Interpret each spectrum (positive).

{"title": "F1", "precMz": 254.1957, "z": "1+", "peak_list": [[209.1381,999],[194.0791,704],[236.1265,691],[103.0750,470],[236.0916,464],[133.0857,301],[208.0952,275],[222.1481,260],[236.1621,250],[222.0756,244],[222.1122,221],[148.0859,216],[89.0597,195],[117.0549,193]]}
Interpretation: Best ion formula, uncertain: C11H28NO5+. A better scan would help confirm this. Elutes at 2.6 min.

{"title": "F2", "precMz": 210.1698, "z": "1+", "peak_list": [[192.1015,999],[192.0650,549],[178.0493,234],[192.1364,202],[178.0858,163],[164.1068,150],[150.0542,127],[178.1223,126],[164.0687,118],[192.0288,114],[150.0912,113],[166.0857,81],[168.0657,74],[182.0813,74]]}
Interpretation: Best ion formula, uncertain: C9H24NO4+. Another ion of the same compound would help confirm this. Elutes at 2.0 min.

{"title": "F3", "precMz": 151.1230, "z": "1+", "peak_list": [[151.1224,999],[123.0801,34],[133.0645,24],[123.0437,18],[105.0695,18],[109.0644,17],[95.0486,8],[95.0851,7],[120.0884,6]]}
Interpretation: Fragments with one fitting formula: 105.0695 C8H9+, 95.0851 C7H11+. Elutes at 1.8 min.

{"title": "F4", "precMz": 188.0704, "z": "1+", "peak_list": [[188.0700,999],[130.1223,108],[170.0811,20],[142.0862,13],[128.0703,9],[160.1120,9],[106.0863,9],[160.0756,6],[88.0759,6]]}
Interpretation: Best ion formula, uncertain: C11H10NO2+. May be an in-source fragment. Elutes at 1.4 min.

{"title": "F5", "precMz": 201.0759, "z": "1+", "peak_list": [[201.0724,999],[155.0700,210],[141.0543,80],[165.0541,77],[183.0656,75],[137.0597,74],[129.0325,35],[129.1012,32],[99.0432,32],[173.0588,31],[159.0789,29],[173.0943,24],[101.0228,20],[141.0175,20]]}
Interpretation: Precursor loses H2O to 183.0656, 2 H2O to 165.0541, CH2O2 to 155.0700, C2H4O2 to 141.0543. Tentative formulas, best first: C9H13O5+ (score 0.93, explains 49%). If right, neutral C9H12O5, [M+H]+. Assuming C9H13O5+: main product ions: 183.0656 C9H11O4+, 165.0541 C9H9O3+, 155.0700 C8H11O3+, 141.0543 C7H9O3+, 141.0175 C6H5O4+, 137.0597 C8H9O2+, 129.0325 C9H5O+, 101.0228 C4H5O3+, 99.0432 C5H7O2+. Elutes at 1.7 min.

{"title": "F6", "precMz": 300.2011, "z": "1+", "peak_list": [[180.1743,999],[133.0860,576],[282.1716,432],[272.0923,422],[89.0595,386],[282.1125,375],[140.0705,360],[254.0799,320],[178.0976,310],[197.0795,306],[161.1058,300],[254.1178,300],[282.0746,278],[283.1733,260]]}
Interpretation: Best ion formula, uncertain: C12H30NO7+. A better scan would help confirm this. Elutes at 2.6 min.

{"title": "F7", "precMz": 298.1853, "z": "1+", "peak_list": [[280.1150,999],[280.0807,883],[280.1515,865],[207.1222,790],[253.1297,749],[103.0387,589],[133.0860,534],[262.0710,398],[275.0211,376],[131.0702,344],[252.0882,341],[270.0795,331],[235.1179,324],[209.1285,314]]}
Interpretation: Composition C12H28NO7+; not identified further. A better scan would help confirm this. Elutes at 2.3 min.

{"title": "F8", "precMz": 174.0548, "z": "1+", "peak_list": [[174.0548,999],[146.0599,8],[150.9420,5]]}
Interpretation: C10H8NO2+; most likely C10H7NO2 as [M+H]+. No structure assigned. A better scan would help confirm this. Estimated probability 0.83. Elutes at 1.3 min.
Assigned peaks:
174.0548 = C10H8NO2+ (precursor)
146.0599 = C9H8NO+ (loss of CO)
Structure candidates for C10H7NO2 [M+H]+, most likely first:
9% N-Phenylmaleimide, O=C1C=CC(=O)N1c1ccccc1
3% 6-ethenyl-1H-indole-2,3-dione, C=Cc1ccc2c(c1)NC(=O)C2=O
3% 8-hydroxyisoquinoline-5-carbaldehyde, O=Cc1ccc(O)c2cnccc12
85% not listed

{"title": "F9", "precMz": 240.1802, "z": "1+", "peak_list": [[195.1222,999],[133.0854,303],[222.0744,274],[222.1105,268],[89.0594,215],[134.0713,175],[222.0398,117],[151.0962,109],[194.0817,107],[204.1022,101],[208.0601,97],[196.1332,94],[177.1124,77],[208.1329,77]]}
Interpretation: Tentatively 3,6,9,12-Tetraoxatetradecan-1-ol, CCOCCOCCOCCOCCO (C10H22O5, [M+NH4]+). Elutes at 1.6 min.

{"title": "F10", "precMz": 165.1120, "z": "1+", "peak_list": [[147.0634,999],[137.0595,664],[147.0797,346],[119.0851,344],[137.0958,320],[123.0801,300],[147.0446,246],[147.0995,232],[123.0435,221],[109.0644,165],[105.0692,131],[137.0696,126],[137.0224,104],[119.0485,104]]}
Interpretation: Composition C7H17O4+; not identified further. A better scan would help confirm this. Elutes at 2.0 min.

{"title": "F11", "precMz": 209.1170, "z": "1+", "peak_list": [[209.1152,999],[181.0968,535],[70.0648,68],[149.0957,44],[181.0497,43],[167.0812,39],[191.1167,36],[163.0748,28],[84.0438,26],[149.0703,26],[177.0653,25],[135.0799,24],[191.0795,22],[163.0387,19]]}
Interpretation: Fragments with one fitting formula: 167.0812 C8H11N2O2+, 149.0957 C10H13O+, 70.0648 C4H8N+. Elutes at 1.4 min.

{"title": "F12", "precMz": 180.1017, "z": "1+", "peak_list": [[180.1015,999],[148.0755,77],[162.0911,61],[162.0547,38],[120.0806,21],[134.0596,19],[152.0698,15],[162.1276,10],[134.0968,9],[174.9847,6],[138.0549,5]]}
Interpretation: C10H14NO2+; most likely C10H13NO2 as [M+H]+. No structure assigned. Estimated probability 0.81. Elutes at 1.5 min.
Assigned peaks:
180.1015 = C10H14NO2+ (precursor)
162.0911 = C10H12NO+ (loss of H2O)
152.0698 = C8H10NO2+ (loss of C2H4)
148.0755 = C9H10NO+ (loss of CH4O)
138.0549 = C7H8NO2+ (loss of C3H6)
134.0968 = C9H12N+ (loss of CH2O2)
134.0596 = C8H8NO+ (loss of C2H6O)
120.0806 = C8H10N+ (loss of C2H4O2)

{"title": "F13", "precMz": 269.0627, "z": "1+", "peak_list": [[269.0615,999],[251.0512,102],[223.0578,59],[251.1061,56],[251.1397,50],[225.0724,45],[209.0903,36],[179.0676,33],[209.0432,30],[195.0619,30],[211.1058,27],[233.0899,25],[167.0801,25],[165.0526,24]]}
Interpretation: Composition C10H14NaO7+; not identified further. A better scan would help confirm this. Elutes at 1.4 min.

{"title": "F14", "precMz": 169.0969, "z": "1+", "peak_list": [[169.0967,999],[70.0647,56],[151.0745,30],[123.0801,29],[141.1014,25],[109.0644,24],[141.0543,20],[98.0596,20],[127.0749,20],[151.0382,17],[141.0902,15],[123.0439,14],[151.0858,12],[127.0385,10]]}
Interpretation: C8H13N2O2+; most likely C8H12N2O2 as [M+H]+. No structure assigned. Estimated probability 0.85. Elutes at 1.4 min.
Assigned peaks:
169.0967 = C8H13N2O2+ (precursor)
151.0858 = C8H11N2O+ (loss of H2O)
141.1014 = C7H13N2O+ (loss of CO)
127.0749 = C7H11O2+ (loss of CH2N2)
123.0439 = C7H7O2+ (loss of CH6N2)
109.0644 = C7H9O+ (loss of CH4N2O)
98.0596 = C5H8NO+ (loss of C3H5NO)
70.0647 = C4H8N+ (loss of C4H5NO2)
Structure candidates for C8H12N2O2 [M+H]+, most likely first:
47% Cyclo(-Ala-Pro), CC1N=C(O)C2CCCN2C1=O
53% not listed

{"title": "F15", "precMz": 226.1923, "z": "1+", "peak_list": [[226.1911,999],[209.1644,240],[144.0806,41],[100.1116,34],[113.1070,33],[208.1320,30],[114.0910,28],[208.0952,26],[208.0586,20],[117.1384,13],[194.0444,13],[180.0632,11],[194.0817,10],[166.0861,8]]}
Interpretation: Precursor loses NH3 to 209.1644. Fragments with one fitting formula: 117.1384 C6H17N2+, 114.0910 C6H12NO+, 113.1070 C6H13N2+, 100.1116 C6H14N+. Elutes at 1.9 min.

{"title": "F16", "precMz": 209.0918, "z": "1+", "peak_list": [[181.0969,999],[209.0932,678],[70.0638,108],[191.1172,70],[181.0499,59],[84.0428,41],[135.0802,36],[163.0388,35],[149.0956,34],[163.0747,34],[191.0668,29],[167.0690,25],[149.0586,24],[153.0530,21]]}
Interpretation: Precursor loses CO to 181.0969. Tentative formulas, best first: C10H13N2O3+ (score 0.81, explains 40%). If right, neutral C10H12N2O3, [M+H]+. Elutes at 1.6 min.

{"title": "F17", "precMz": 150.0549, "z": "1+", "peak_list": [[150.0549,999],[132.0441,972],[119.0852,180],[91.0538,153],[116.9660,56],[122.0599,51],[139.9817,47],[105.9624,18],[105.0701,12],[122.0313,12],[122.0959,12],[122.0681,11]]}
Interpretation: Precursor loses H2O to 132.0441. Tentative formulas, best first: C8H8NO2+ (score 0.95, explains 53%). Assuming C8H8NO2+: assigned ions: 132.0441 C8H6NO+, 122.0599 C7H8NO+, 91.0538 C7H7+. Elutes at 1.6 min.

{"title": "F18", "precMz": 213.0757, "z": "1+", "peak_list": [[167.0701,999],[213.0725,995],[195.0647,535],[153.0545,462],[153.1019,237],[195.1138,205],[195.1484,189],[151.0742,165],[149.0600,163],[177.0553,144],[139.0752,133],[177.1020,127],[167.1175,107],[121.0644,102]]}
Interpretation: Precursor loses H2O to 195.0647, CH2O2 to 167.0701, C2H4O2 to 153.0545, CH2O2 + H2O to 149.0600. Tentative formulas, best first: C10H13O5+ (score 0.91, explains 51%). If right, neutral C10H12O5, [M+H]+. Assuming C10H13O5+: fragments: 195.0647 C10H11O4+, 167.0701 C9H11O3+, 153.0545 C8H9O3+, 151.0742 C9H11O2+, 149.0600 C9H9O2+, 139.0752 C8H11O2+, 121.0644 C8H9O+. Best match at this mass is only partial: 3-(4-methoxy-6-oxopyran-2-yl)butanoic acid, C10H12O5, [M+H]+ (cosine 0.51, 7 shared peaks). Elutes at 2.2 min.

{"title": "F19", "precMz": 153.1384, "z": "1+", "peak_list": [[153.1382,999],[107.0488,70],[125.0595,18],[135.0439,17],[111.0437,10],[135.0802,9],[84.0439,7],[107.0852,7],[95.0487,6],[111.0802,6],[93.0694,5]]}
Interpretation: Best ion formula, uncertain: C9H17N2+. A better scan would help confirm this. Elutes at 2.2 min.

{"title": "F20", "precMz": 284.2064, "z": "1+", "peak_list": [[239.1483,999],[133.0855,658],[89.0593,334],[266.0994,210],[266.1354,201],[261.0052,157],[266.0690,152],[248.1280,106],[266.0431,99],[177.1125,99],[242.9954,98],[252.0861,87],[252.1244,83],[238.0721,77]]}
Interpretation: C12H30NO6+; most likely C12H26O6 as [M+NH4]+. No structure assigned. Likely class: Organooxygen compounds. Estimated probability 0.87. Elutes at 1.9 min.
Assigned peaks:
239.1483 = C10H23O6+ (loss of C2H7N)
133.0855 = C6H13O3+
89.0593 = C4H9O2+
Structure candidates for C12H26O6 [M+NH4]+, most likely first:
41% 3,6,9,12,15-Pentaoxaheptadecan-1-ol, CCOCCOCCOCCOCCOCCO
59% not listed

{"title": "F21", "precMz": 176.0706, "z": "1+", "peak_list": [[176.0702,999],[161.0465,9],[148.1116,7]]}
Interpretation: C10H10NO2+; most likely C10H9NO2 as [M+H]+. No structure assigned. Estimated probability 0.84. Elutes at 1.8 min.
Assigned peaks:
176.0702 = C10H10NO2+ (precursor)
161.0465 = C9H7NO2+•
Structure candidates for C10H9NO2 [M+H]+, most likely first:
23% 4-Hydroxy-1-methyl-2-quinolone, Cn1c(=O)cc(O)c2ccccc21
5% 4-Methoxy-1H-quinolin-2-one, COc1cc(O)nc2ccccc12
72% not listed

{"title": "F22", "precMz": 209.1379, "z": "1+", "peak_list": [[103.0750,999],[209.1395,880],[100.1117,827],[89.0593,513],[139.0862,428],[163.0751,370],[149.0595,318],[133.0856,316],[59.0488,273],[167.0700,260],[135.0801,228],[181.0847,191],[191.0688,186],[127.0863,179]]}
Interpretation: Tentatively COCCOCCOCCOCCO (C9H20O5, [M+H]+). Elutes at 2.6 min.

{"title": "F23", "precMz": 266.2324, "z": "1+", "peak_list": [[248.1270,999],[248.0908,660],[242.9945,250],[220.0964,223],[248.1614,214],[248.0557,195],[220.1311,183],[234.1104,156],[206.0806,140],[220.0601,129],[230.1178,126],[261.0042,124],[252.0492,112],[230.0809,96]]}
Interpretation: No confident match or formula. Elutes at 2.0 min.

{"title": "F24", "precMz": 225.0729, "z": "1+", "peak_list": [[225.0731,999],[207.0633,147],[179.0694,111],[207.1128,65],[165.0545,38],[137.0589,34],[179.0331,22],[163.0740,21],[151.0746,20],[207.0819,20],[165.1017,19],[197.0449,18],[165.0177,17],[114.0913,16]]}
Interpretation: C9H14NaO5+; most likely C9H14O5 as [M+Na]+. No structure assigned. Elutes at 1.6 min.

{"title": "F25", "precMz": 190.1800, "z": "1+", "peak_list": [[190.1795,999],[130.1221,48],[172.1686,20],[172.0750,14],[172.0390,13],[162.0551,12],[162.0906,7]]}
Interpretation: Best ion formula, uncertain: C10H24NO2+. Estimated probability 0.84. Elutes at 1.5 min.
Assigned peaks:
190.1795 = C10H24NO2+ (precursor)
172.1686 = C10H22NO+ (loss of H2O)
130.1221 = C7H16NO+ (loss of C3H8O)

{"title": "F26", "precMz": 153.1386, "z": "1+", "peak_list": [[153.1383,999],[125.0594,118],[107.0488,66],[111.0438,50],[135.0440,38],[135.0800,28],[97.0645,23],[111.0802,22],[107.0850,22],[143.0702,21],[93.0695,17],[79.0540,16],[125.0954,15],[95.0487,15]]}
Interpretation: Best ion formula, uncertain: C9H17N2+. The call may need more than this one scan. Elutes at 1.6 min.

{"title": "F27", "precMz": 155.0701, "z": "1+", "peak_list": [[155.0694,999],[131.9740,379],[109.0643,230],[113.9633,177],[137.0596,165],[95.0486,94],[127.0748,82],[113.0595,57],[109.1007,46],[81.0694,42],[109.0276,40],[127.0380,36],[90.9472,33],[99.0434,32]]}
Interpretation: Composition C8H11O3+; not identified further. Estimated probability 0.99. Elutes at 1.2 min.
Assigned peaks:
155.0694 = C8H11O3+ (precursor)
137.0596 = C8H9O2+ (loss of H2O)
127.0748 = C7H11O2+ (loss of CO)
127.0380 = C6H7O3+ (loss of C2H4)
113.0595 = C6H9O2+ (loss of C2H2O)
109.0643 = C7H9O+ (loss of CH2O2)
109.0276 = C6H5O2+ (loss of C2H6O)
99.0434 = C5H7O2+ (loss of C3H4O)
95.0486 = C6H7O+ (loss of C2H4O2)
81.0694 = C6H9+ (loss of C2H2O3)

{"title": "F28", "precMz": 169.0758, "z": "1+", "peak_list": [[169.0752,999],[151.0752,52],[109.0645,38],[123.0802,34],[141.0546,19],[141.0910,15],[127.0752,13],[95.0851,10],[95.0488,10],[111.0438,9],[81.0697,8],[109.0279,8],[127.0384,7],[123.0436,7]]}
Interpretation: Fragments with one fitting formula: 95.0851 C7H11+, 81.0697 C6H9+. Elutes at 2.2 min.

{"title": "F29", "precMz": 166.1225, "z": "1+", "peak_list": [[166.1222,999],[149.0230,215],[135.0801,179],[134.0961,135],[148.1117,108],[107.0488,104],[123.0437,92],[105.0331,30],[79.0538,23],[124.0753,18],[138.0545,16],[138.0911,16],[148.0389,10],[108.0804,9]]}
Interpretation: Composition C10H16NO+; not identified further. Estimated probability 0.99. Elutes at 1.8 min.
Assigned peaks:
166.1222 = C10H16NO+ (precursor)
148.1117 = C10H14N+ (loss of H2O)
138.0911 = C8H12NO+ (loss of C2H4)
135.0801 = C9H11O+ (loss of CH5N)
134.0961 = C9H12N+ (loss of CH4O)
124.0753 = C7H10NO+ (loss of C3H6)
108.0804 = C7H10N+ (loss of C3H6O)
107.0488 = C7H7O+ (loss of C3H9N)
79.0538 = C6H7+ (loss of C4H9NO)

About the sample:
Source given for the study: environmental samples
Acquired on: LTQ Orbitrap Elite
Latitude and longitude as deposited: 32.54 N, 117.12 W
Material: aerosol
Setting: coastal air
Method: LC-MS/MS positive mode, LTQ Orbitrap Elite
Site: Border Field
Title: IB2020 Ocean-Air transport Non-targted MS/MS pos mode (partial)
